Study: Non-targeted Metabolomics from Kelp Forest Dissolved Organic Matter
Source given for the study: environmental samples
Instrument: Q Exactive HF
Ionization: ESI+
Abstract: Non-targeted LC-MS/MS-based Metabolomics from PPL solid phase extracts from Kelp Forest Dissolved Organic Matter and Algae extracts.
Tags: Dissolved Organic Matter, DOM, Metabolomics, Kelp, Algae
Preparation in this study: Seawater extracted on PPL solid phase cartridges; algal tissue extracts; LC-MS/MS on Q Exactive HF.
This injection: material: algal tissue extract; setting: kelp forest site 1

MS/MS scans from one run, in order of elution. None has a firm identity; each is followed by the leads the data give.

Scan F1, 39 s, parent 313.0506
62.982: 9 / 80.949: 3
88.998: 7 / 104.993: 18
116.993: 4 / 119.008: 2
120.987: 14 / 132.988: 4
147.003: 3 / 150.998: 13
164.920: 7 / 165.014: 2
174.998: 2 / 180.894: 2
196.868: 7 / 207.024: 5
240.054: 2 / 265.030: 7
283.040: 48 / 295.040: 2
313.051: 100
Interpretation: Precursor loses CH2O to 283.040, C6H10O5 to 150.998. Formula candidates: C10H18O7PS+ (70% of fragment height).

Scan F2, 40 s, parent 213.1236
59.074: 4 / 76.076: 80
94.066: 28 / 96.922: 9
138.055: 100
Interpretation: Best ion formula, uncertain: C10H17N2O3+. Another ion of the same compound would help confirm this.
Peaks: 76.076 = C3H10NO+ | 94.066 = C6H8N+ | 138.055 = C7H8NO2+ loss of C3H9NO

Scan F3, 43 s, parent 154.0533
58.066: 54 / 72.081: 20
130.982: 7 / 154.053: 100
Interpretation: Likely 2-(Dimethylamino)ethanesulfonic acid, CN(C)CCS(=O)(=O)O (C4H11NO3S, [M+H]+). Class: Organic sulfonic acids and derivatives.
Peaks: 58.066 = C3H8N+ dimethyliminium | 72.081 = C4H10N+ (*CCN(C)C) | 154.053 = C4H12NO3S+ (precursor)
Candidates for C4H11NO3S [M+H]+, with the chance of each: 2-(Dimethylamino)ethanesulfonic acid, CN(C)CCS(=O)(=O)O, p=74% | none of these, p=26%

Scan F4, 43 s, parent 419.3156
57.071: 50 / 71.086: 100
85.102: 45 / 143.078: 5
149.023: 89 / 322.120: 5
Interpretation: Ion C26H43O4+, likely [M+H]+ of C26H42O4; structure open.
Peaks: 57.071 = C4H9+ | 71.086 = C5H11+ | 85.102 = C6H13+ | 149.023 = C8H5O3+
Candidates for C26H42O4 [M+H]+, with the chance of each: Diisononyl phthalate, CC(C)CCCCCCOC(=O)c1ccccc1C(=O)OCCCCCCC(C)C, p=30% | Bis(3,5,5-trimethylhexyl) phthalate, CC(CCOC(=O)c1ccccc1C(=O)OCCC(C)CC(C)(C)C)CC(C)(C)C, p=5% | bis(2,4-dimethylheptyl) benzene-1,2-dicarboxylate, CCCC(C)CC(C)COC(=O)c1ccccc1C(=O)OCC(C)CC(C)CCC, p=3% | none of these, p=62%

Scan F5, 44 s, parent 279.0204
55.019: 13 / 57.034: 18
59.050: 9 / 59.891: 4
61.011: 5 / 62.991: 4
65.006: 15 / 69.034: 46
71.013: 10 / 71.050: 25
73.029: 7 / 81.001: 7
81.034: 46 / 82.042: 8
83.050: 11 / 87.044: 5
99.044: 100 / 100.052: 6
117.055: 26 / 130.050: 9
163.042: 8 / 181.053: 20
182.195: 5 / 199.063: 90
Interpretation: Best ion formula, uncertain: C6H15O8S2+.
Peaks: 55.019 = C3H3O+ | 57.034 = C3H5O+ | 59.050 = C3H7O+ | 61.011 = C2H5S+ | 65.006 = CH5OS+ | 69.034 = C4H5O+ | 71.013 = C3H3O2+ | 71.050 = C4H7O+ | 73.029 = C3H5O2+ | 81.001 = CH5O2S+ | 81.034 = C5H5O+ | 83.050 = C5H7O+ | 87.044 = C4H7O2+ | 99.044 = C5H7O2+ | 117.055 = C5H9O3+ | 181.053 = C6H13O4S+ loss of H2O4S | 199.063 = C6H15O5S+ loss of SO3

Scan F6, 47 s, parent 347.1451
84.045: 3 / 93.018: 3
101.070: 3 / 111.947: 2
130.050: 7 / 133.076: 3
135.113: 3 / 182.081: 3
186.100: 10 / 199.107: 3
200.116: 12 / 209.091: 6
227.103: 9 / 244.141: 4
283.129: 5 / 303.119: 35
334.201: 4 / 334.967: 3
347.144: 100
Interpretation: Ion formula C14H23N2O8+; adduct and structure open.
Peaks: 84.045 = C4H6NO+ | 93.018 = C2H5O4+ | 130.050 = C5H8NO3+ | 133.076 = C8H9N2+ | 135.113 = C5H15N2O2+ | 182.081 = C9H12NO3+ | 227.103 = C10H15N2O4+ | 283.129 = C13H19N2O5+ loss of CH2O2 + H2O | 347.144 = C14H23N2O8+ (precursor)

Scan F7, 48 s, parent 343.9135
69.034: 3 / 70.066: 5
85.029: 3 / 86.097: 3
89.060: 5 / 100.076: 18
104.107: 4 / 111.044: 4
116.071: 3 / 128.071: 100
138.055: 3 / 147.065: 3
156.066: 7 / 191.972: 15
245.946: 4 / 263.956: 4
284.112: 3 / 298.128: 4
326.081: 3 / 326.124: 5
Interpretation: Small ions: 128.071 C6H10NO2+, 100.076 C5H10NO+.

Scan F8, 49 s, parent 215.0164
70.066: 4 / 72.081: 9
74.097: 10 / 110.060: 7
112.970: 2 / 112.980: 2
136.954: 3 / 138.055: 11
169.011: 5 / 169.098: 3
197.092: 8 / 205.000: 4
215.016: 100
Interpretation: Precursor loses CH2O2 to 169.011.

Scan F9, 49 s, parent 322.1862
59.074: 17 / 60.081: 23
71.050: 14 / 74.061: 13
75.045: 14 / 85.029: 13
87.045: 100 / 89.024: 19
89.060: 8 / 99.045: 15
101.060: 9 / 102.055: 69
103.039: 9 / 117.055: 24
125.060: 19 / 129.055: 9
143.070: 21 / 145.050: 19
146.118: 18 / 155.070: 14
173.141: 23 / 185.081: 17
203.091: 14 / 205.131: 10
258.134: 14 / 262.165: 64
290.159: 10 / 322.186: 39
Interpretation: Best ion formula, uncertain: C14H28NO7+.
Peaks: 60.081 = C3H10N+ | 71.050 = C4H7O+ | 74.061 = C3H8NO+ | 75.045 = C3H7O2+ | 85.029 = C4H5O2+ | 87.045 = C4H7O2+ | 89.024 = C3H5O3+ | 89.060 = C4H9O2+ | 99.045 = C5H7O2+ | 101.060 = C5H9O2+ | 102.055 = C4H8NO2+ | 103.039 = C4H7O3+ | 117.055 = C5H9O3+ | 125.060 = C7H9O2+ | 129.055 = C6H9O3+ | 143.070 = C7H11O3+ | 145.050 = C6H9O4+ | 146.118 = C7H16NO2+ | 155.070 = C8H11O3+ | 203.091 = C9H15O5+ | 258.134 = C12H20NO5+ loss of C2H8O2 | 262.165 = C12H24NO5+ loss of C2H4O2 | 322.186 = C14H28NO7+ (precursor)

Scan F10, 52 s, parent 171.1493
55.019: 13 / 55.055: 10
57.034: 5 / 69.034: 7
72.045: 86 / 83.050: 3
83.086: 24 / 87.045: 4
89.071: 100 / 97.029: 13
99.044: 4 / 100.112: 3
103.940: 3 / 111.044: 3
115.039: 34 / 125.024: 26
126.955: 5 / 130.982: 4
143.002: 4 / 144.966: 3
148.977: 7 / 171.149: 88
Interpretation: [M+H]+ of C9H18N2O; best candidate, uncertain: 3-Cyclohexyl-1,1-dimethylurea, CN(C)C(=O)NC1CCCCC1.
Peaks: 55.019 = C3H3O+ | 55.055 = C4H7+ | 57.034 = C3H5O+ | 69.034 = C4H5O+ | 72.045 = C3H6NO+ loss of C6H13N | 83.086 = C6H11+ loss of C3H8N2O | 89.071 = C3H9N2O+ loss of C6H10 | 171.149 = C9H19N2O+ (precursor)
Candidates for C9H18N2O [M+H]+, with the chance of each: 3-Cyclohexyl-1,1-dimethylurea, CN(C)C(=O)NC1CCCCC1, p=61% | none of these, p=39%

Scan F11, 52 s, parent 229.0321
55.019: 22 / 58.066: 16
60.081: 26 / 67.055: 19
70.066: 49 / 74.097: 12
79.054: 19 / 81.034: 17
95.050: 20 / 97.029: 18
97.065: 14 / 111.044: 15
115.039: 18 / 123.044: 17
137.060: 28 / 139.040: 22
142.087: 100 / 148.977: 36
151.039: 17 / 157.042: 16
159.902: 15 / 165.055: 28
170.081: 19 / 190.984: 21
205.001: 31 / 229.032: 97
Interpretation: Small ions: 115.039 C5H7O3+, 97.029 C5H5O2+, 55.019 C3H3O+.

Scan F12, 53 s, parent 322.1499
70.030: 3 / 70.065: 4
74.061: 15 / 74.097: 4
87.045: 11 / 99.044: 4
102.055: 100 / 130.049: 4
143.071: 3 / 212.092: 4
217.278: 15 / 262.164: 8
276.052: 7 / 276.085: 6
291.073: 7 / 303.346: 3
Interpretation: Best ion formula, uncertain: C13H24NO8+.
Peaks: 70.065 = C4H8N+ | 74.061 = C3H8NO+ | 74.097 = C4H12N+ | 87.045 = C4H7O2+ | 102.055 = C4H8NO2+ | 130.049 = C5H8NO3+
Candidates for C13H23NO8 [M+H]+, with the chance of each: COOCCC(CC(=O)OC)N(CC(=O)OC)CC(=O)OC, p=13% | none of these, p=87%

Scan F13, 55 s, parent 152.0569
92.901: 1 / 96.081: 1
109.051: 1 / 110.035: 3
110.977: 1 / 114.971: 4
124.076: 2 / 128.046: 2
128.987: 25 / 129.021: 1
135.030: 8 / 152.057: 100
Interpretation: Ion formula C5H6N5O+; adduct and structure open.

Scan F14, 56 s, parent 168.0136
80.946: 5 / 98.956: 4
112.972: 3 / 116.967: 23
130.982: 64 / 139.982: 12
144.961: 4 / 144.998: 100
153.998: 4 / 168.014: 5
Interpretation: Likely inorganic or metal-containing ion.

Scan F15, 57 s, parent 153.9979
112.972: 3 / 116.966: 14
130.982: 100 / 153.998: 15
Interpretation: Likely inorganic or metal-containing ion.

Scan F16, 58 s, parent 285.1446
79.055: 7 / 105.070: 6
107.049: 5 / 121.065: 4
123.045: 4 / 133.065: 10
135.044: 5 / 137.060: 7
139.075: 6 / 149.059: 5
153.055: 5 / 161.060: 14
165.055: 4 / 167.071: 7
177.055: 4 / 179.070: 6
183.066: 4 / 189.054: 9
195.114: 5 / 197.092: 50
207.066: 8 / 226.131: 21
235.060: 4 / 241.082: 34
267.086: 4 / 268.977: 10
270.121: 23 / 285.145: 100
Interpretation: Ion C13H21N2O5+, likely [M+H]+ of C13H20N2O5; structure open.
Peaks: 79.055 = C6H7+ | 105.070 = C8H9+ | 107.049 = C7H7O+ | 121.065 = C8H9O+ | 123.045 = C7H7O2+ | 133.065 = C9H9O+ | 135.044 = C8H7O2+ | 137.060 = C8H9O2+ | 139.075 = C8H11O2+ | 153.055 = C8H9O3+ | 161.060 = C10H9O2+ | 165.055 = C9H9O3+ | 167.071 = C9H11O3+ | 177.055 = C10H9O3+ | 179.070 = C10H11O3+ | 183.066 = C9H11O4+ | 189.054 = C11H9O3+ loss of C2H12N2O2 | 195.114 = C10H15N2O2+ loss of C3H6O3 | 197.092 = C9H13N2O3+ loss of C4H8O2 | 207.066 = C11H11O4+ loss of C2H10N2O | 226.131 = C11H18N2O3+• | 241.082 = C10H13N2O5+ loss of C3H8 | 270.121 = C12H18N2O5+• | 285.145 = C13H21N2O5+ (precursor)
Candidates for C13H20N2O5 [M+H]+, with the chance of each: Palythene, CC=CNC1=C(OC)C(=NCC(=O)O)CC(O)(CO)C1, p=7% | CCC=NC1=C(OC)C(=NCC(=O)O)CC(O)(CO)C1, p=5% | none of these, p=88%

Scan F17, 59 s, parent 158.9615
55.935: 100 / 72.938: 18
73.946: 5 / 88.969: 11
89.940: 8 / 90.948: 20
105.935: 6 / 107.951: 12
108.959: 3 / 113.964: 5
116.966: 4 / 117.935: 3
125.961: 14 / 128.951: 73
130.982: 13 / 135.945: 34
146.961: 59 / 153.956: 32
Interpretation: Likely inorganic or metal-containing ion.

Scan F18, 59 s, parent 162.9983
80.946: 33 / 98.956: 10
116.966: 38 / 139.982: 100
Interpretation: Likely inorganic or metal-containing ion.

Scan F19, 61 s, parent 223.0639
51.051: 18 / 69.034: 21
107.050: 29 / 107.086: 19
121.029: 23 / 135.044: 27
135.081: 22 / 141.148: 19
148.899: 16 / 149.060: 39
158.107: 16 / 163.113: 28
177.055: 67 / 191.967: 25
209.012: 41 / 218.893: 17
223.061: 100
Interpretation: Small ions: 135.081 C9H11O+, 107.086 C8H11+, 107.050 C7H7O+.
